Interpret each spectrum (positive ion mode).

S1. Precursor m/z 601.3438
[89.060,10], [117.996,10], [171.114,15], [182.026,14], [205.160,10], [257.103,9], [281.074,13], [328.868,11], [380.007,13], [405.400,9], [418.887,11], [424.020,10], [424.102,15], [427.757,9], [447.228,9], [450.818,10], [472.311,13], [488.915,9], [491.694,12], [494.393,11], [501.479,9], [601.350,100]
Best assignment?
Ion formula probably C31H50N2NaO8+. This ion alone may not settle the call. Eluted at 4.8 min.

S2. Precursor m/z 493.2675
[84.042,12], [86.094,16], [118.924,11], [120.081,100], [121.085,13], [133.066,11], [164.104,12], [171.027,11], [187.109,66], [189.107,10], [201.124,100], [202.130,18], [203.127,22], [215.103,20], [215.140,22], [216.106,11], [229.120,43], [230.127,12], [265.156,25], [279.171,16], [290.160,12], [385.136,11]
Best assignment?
Ion formula probably C24H37N4O7+. (p = 0.56). Eluted at 2.8 min.
Peak assignments: 290.160 = C13H24NO6+; 279.171 = C15H23N2O3+; 265.156 = C14H21N2O3+; 230.127 = C13H16N3O+; 229.120 = C10H17N2O4+; 215.140 = C13H17N3+•; 215.103 = C9H15N2O4+; 201.124 = C9H17N2O3+; 171.027 = C5H5N3O4+•; 120.081 = C8H10N+
Structure candidates for C24H36N4O7 [M+H]+, most likely first: Asp-Leu-Phe-Val, CC(C)CC(NC(=O)C(N)CC(=O)O)C(=O)NC(Cc1ccccc1)C(=O)NC(C(=O)O)C(C)C (22%); something else (78%)

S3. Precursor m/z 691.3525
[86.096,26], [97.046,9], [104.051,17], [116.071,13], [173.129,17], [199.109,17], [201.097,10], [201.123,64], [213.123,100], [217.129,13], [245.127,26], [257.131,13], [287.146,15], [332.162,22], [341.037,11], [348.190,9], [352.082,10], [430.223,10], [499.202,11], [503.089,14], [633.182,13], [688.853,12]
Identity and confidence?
Fragments with one fitting formula: 116.071 C5H10NO2+, 86.096 C5H12N+. No confident formula. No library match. Eluted at 2.9 min.

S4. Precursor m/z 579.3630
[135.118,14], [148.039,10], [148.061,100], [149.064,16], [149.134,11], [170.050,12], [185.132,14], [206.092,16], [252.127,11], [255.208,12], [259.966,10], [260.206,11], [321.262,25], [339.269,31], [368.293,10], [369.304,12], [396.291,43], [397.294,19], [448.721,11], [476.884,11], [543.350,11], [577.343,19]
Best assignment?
Ion formula probably C31H51N2O8+. A better scan would help confirm this. (p = 0.75). Eluted at 4.7 min.
Peak assignments: 396.291 = C26H38NO2+; 369.304 = C25H39NO+•; 368.293 = C25H38NO+; 339.269 = C24H35O+; 321.262 = C17H37O5+; 252.127 = C16H16N2O+•; 185.132 = C14H17+; 148.061 = C5H10NO4+; 148.039 = C8H6NO2+; 135.118 = C10H15+

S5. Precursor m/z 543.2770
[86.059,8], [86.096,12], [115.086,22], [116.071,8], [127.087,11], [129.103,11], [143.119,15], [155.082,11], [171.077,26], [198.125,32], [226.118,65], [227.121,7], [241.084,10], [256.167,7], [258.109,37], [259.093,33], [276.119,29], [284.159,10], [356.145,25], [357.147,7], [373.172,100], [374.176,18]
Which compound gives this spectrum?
Ion C23H39N6O9+, likely [M+H]+ of C23H38N6O9; structure open. (p = 0.89). Eluted at 2.3 min.
Peak assignments: 373.172 = C15H25N4O7+; 356.145 = C15H22N3O7+; 284.159 = C13H22N3O4+; 276.119 = C10H18N3O6+; 258.109 = C10H16N3O5+; 241.084 = C11H9N6O+; 226.118 = C10H16N3O3+; 155.082 = C7H11N2O2+; 129.103 = C6H13N2O+; 127.087 = C6H11N2O+; 116.071 = C5H10NO2+; 115.086 = C5H11N2O+; 86.096 = C5H12N+; 86.059 = C4H8NO+

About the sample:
Sample origin: Bacteroides eggerthii
Acquired on: maXis
Study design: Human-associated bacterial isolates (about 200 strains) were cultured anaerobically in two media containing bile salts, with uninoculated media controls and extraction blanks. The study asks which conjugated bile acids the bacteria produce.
Material: bacterial culture
Strain: Bacteroides eggerthii 1_2_48FAA
Time: 72 h anaerobic incubation
Medium: fecal culture medium with bile salts
Extract: methanol
Method: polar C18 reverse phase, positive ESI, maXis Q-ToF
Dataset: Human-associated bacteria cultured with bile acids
